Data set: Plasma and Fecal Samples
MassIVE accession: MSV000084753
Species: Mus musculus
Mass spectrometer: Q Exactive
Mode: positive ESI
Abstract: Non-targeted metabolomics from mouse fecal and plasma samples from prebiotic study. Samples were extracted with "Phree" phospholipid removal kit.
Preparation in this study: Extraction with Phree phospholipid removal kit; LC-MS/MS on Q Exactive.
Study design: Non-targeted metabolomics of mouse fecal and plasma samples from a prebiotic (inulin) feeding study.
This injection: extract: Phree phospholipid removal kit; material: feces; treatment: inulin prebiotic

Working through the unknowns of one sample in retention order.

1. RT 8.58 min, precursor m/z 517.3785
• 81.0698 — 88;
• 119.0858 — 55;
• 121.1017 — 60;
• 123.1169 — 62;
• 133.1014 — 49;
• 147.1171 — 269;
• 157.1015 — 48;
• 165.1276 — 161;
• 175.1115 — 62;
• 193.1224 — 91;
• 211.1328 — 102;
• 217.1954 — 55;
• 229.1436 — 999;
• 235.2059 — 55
Fragments with one fitting formula: 147.1171 C11H15+, 123.1169 C9H15+, 121.1017 C9H13+, 119.0858 C9H11+, 81.0698 C6H9+. No formula scored well. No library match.

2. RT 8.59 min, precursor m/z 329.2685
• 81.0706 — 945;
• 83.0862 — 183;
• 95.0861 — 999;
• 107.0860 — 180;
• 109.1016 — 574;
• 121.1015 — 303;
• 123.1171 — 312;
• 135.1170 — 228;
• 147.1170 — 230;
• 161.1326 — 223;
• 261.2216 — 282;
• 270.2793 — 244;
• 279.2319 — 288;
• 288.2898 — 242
Tentatively the lipid FA 18:1;O2 methyl ester (C19H36O4, [M+H]+).
Assigned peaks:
81.0706 = C6H9+
83.0862 = C6H11+
95.0861 = C7H11+
107.0860 = C8H11+
109.1016 = C8H13+
121.1015 = C9H13+
123.1171 = C9H15+
135.1170 = C10H15+
147.1170 = C11H15+
161.1326 = C12H17+
261.2216 = C18H29O+ loss of CH8O3
279.2319 = C18H31O2+ loss of CH6O2

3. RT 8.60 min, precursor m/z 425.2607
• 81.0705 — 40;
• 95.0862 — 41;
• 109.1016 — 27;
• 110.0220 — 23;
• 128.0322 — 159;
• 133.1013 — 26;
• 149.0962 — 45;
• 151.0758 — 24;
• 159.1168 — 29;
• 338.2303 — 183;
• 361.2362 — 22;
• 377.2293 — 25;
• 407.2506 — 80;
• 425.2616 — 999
Neutral losses: H2O to 407.2506. Fragments with one fitting formula: 159.1168 C12H15+, 149.0962 C10H13O+, 133.1013 C10H13+, 109.1016 C8H13+, 95.0862 C7H11+, 81.0705 C6H9+. Formula candidates: C20H38N2NaO6+, score 0.19. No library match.

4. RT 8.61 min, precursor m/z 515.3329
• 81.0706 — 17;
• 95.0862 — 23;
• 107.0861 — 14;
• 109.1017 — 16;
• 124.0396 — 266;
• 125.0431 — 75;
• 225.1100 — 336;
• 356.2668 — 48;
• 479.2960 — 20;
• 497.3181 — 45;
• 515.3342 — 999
Fragments with one fitting formula: 124.0396 C6H6NO2+, 95.0862 C7H11+. No formula scored well. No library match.

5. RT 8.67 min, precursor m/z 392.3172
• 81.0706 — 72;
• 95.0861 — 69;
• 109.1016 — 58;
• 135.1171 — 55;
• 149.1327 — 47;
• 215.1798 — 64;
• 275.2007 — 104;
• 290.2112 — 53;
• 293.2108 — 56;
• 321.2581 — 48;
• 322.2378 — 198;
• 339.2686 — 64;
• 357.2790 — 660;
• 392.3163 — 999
Tentative composition C24H42NO3+.
Assigned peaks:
81.0706 = C6H9+
95.0861 = C7H11+
109.1016 = C8H13+
135.1171 = C10H15+
149.1327 = C11H17+
215.1798 = C16H23+
275.2007 = C18H27O2+
290.2112 = C18H28NO2+
293.2108 = C18H29O3+ loss of C6H13N
321.2581 = C24H33+ loss of H9NO3
322.2378 = C19H32NO3+ loss of C5H10
339.2686 = C24H35O+ loss of 2 H2O + NH3
357.2790 = C24H37O2+ loss of H2O + NH3
392.3163 = C24H42NO3+ precursor

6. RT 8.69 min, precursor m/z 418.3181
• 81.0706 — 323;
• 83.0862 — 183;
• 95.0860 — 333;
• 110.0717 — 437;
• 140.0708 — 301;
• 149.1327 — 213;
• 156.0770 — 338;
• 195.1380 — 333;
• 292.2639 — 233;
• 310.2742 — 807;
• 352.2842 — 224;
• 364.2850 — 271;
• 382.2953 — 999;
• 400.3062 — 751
Formula candidates: C22H44NO6+, score 0.64. The first would be C22H43NO6 as [M+H]+. Assuming C22H44NO6+: fragment formulas: 400.3062 C22H42NO5+, 382.2953 C22H40NO4+, 364.2850 C22H38NO3+, 352.2842 C21H38NO3+, 310.2742 C19H36NO2+, 292.2639 C19H34NO+, 195.1380 C12H19O2+, 149.1327 C11H17+, 140.0708 C7H10NO2+, 95.0860 C7H11+, 83.0862 C6H11+, 81.0706 C6H9+. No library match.

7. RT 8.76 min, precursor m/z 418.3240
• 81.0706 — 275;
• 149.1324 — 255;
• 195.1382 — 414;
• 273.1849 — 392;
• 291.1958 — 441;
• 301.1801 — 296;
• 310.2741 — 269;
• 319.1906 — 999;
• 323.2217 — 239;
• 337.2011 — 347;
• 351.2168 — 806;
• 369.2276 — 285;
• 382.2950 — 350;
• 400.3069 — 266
Fragments with one fitting formula: 149.1324 C11H17+, 81.0706 C6H9+. No formula scored well. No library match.

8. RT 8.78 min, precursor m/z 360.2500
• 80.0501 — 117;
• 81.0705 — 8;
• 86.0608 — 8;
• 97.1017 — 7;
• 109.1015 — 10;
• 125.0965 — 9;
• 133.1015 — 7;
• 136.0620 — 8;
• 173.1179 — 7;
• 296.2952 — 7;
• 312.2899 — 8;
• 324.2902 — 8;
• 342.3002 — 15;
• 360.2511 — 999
Tentatively the lipid NAE 18:3;O (C20H35NO3, [M+Na]+). Another ion of the same compound would help confirm this.
Assigned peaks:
80.0501 = C5H6N+
81.0705 = C6H9+
86.0608 = C4H8NO+
97.1017 = C7H13+
109.1015 = C8H13+
125.0965 = C8H13O+
133.1015 = C10H13+
173.1179 = C9H17O3+
360.2511 = C20H35NNaO3+ precursor
